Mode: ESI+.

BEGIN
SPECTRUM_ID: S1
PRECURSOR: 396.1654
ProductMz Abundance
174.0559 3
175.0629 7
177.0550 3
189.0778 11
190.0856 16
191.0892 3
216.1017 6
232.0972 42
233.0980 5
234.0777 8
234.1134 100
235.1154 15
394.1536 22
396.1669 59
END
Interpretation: Best ion formula, uncertain: C19H26NO8+. RT = 75 s.
Assigned peaks: m/z 396.1669 precursor | m/z 234.1134 C13H16NO3+ | m/z 232.0972 C13H14NO3+ | m/z 216.1017 C13H14NO2+ | m/z 190.0856 C11H12NO2+ | m/z 189.0778 C11H11NO2+•

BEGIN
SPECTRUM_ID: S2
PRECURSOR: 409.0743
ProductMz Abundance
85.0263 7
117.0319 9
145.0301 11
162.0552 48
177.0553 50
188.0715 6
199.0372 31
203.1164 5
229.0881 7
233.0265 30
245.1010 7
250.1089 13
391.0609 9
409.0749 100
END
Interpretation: Likely O-Feruloylgalactaric acid, COc1cc(C=CC(=O)OC(C(=O)O)C(O)C(O)C(O)C(=O)O)ccc1O (C16H18O11, [M+Na]+). This scan alone may not settle the call. RT = 77 s.
Assigned peaks: m/z 409.0749 precursor | m/z 233.0265 C6H10NaO8+ | m/z 199.0372 C10H8NaO3+ | m/z 177.0553 C10H9O3+ feruloyl acylium | m/z 117.0319 C6H6NaO+ | m/z 85.0263 C2H6NaO2+
Chance of each structure for C16H18O11 [M+Na]+: O-Feruloylgalactaric acid, COc1cc(C=CC(=O)OC(C(=O)O)C(O)C(O)C(O)C(=O)O)ccc1O, p=80% | none of these, p=20%

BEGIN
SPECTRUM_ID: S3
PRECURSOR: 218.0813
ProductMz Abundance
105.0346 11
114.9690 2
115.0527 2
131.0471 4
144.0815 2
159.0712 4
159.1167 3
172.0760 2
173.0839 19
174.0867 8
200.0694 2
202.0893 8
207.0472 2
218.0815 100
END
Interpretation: Ion formula C12H12NO3+; adduct and structure open. RT = 77 s

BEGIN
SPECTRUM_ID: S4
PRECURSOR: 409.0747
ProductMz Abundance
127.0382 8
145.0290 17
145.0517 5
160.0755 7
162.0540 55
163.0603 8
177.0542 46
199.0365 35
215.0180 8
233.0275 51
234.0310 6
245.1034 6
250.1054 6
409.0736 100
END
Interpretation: Ion formula C16H18NaO11+; adduct and structure open. Likely class: Organooxygen compounds. RT = 78 s.
Assigned peaks: m/z 409.0736 precursor | m/z 233.0275 C6H10NaO8+ | m/z 215.0180 C8H7O7+ | m/z 199.0365 C10H8NaO3+ | m/z 177.0542 C10H9O3+ | m/z 145.0290 C9H5O2+ | m/z 127.0382 C6H7O3+

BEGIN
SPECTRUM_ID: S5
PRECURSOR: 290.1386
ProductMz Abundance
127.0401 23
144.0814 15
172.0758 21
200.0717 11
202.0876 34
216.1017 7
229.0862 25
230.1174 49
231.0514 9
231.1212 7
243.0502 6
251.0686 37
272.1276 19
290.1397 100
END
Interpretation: C16H20NO4+; most likely C16H19NO4 as [M+H]+. No structure assigned. RT = 79 s

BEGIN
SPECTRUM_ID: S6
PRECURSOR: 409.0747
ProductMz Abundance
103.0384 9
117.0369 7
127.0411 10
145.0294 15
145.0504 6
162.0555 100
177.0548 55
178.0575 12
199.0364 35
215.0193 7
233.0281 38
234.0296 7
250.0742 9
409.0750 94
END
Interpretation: Ion formula C16H18NaO11+; adduct and structure open. RT = 80 s.
Assigned peaks: m/z 409.0750 precursor | m/z 233.0281 C8H9O8+ | m/z 215.0193 C8H7O7+ | m/z 199.0364 C10H8NaO3+ | m/z 177.0548 C10H9O3+ | m/z 145.0504 C6H9O4+ | m/z 145.0294 C9H5O2+ | m/z 103.0384 C4H7O3+

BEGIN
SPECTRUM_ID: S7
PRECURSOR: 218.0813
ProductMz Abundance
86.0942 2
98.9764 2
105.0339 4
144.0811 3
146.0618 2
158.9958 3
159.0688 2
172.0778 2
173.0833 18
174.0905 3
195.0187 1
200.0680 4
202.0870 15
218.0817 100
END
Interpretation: Ion formula C12H12NO3+; adduct and structure open. This scan alone may not settle the call. RT = 80 s.
Assigned peaks: m/z 218.0817 precursor | m/z 174.0905 C11H12NO+ (CO2 lost) | m/z 173.0833 C11H11NO+• | m/z 159.0688 C10H9NO+• | m/z 144.0811 C10H10N+ (C2H2O3 lost) | m/z 105.0339 C7H5O+

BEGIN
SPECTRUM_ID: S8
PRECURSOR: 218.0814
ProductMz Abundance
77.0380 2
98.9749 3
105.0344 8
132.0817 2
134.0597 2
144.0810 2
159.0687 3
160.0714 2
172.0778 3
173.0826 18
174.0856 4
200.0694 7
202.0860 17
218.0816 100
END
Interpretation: Ion formula C12H12NO3+; adduct and structure open. This scan alone may not settle the call. RT = 82 s.
Assigned peaks: m/z 218.0816 precursor | m/z 173.0826 C11H11NO+• | m/z 159.0687 C10H9NO+• | m/z 144.0810 C10H10N+ (C2H2O3 lost) | m/z 134.0597 C8H8NO+ (C4H4O2 lost) | m/z 132.0817 C9H10N+ (C3H2O3 lost) | m/z 105.0344 C7H5O+ | m/z 77.0380 C6H5+

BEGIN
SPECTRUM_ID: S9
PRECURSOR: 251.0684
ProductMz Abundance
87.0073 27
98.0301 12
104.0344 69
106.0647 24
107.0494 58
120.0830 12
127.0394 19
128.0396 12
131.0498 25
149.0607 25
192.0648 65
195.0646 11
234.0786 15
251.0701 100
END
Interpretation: Small ions: 127.0394 C6H7O3+, 107.0494 C7H7O+, 106.0647 C7H8N+, 104.0344 C3H6NO3+, 87.0073 C3H3O3+. Formula: undetermined. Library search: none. RT = 104 s

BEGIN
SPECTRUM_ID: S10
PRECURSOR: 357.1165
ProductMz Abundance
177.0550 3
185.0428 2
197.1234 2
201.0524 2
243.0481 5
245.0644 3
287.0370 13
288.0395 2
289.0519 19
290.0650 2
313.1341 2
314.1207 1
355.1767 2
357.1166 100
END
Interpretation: C14H22NaO9+; most likely C14H22O9 as [M+Na]+. No structure assigned. This scan alone may not settle the call. RT = 105 s.
Assigned peaks: m/z 357.1166 precursor | m/z 289.0519 C9H14NaO9+ (C5H8 lost) | m/z 287.0370 C9H12NaO9+ (C5H10 lost) | m/z 245.0644 C10H13O7+ | m/z 243.0481 C8H12NaO7+ | m/z 185.0428 C6H10NaO5+ | m/z 177.0550 C10H9O3+

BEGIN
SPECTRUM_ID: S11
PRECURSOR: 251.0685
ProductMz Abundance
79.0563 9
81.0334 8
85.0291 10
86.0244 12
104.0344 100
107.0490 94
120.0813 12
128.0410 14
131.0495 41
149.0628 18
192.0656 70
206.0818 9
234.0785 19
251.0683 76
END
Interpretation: Small ions: 120.0813 C8H10N+, 107.0490 C7H7O+, 104.0344 C3H6NO3+, 81.0334 C5H5O+. Formula: undetermined. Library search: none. RT = 105 s

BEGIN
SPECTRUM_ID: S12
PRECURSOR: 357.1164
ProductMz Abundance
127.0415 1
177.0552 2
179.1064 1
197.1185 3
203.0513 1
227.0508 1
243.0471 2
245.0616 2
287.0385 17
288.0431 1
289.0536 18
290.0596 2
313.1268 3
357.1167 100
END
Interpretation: C14H22NaO9+; most likely C14H22O9 as [M+Na]+. No structure assigned. RT = 106 s.
Assigned peaks: m/z 357.1167 precursor | m/z 313.1268 C13H22NaO7+ (CO2 lost) | m/z 289.0536 C9H14NaO9+ (C5H8 lost) | m/z 287.0385 C9H12NaO9+ (C5H10 lost) | m/z 243.0471 C8H12NaO7+ | m/z 179.1064 C11H15O2+ | m/z 177.0552 C10H9O3+
Chance of each structure for C14H22O9 [M+Na]+: C=CC(C)(C)OC1OC(COC(=O)CC(=O)O)C(O)C(O)C1O (in silico), p=9% | CC(C)=CCOC1OC(COC(=O)CC(=O)O)C(O)C(O)C1O (in silico), p=3% | none of these, p=88%

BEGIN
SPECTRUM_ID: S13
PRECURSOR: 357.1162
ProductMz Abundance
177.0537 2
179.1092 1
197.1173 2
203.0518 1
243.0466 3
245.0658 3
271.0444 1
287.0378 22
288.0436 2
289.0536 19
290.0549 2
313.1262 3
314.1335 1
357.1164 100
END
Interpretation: C14H22NaO9+; most likely C14H22O9 as [M+Na]+. No structure assigned. RT = 107 s.
Assigned peaks: m/z 357.1164 precursor | m/z 313.1262 C13H22NaO7+ (CO2 lost) | m/z 289.0536 C9H14NaO9+ (C5H8 lost) | m/z 287.0378 C9H12NaO9+ (C5H10 lost) | m/z 245.0658 C10H13O7+ | m/z 243.0466 C8H12NaO7+ | m/z 203.0518 C6H12NaO6+ | m/z 197.1173 C11H17O3+ | m/z 177.0537 C10H9O3+
Chance of each structure for C14H22O9 [M+Na]+: C=CC(C)(C)OC1OC(COC(=O)CC(=O)O)C(O)C(O)C1O (in silico), p=9% | CC(C)=CCOC1OC(COC(=O)CC(=O)O)C(O)C(O)C1O (in silico), p=3% | none of these, p=88%

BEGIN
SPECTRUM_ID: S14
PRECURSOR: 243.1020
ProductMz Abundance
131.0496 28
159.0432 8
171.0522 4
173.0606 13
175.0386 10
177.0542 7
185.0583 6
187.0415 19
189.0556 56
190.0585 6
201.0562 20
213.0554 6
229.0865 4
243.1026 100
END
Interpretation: Ion formula C15H15O3+; adduct and structure open. This scan alone may not settle the call. RT = 108 s

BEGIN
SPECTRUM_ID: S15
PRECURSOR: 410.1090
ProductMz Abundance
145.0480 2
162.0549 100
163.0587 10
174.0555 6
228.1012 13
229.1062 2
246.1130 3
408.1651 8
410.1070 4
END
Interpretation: C18H20NO10+; most likely C18H19NO10 as [M+H]+. No structure assigned. RT = 108 s.
Assigned peaks: m/z 410.1070 precursor | m/z 228.1012 C14H14NO2+ | m/z 174.0555 C10H8NO2+ | m/z 162.0549 C9H8NO2+
Chance of each structure for C18H19NO10 [M+H]+: O=C(O)CC(=O)OCC1OC(Oc2cccc3ccc(O)nc23)C(O)C(O)C1O (in silico), p=12% | none of these, p=88%

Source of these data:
Sample origin: Citrus sinensis
Acquired on: maXis 4G
Preparation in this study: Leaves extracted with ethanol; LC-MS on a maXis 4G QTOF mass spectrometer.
Extract: ethanol
Material: leaf
Method: maXis 4G LC-MS
Title: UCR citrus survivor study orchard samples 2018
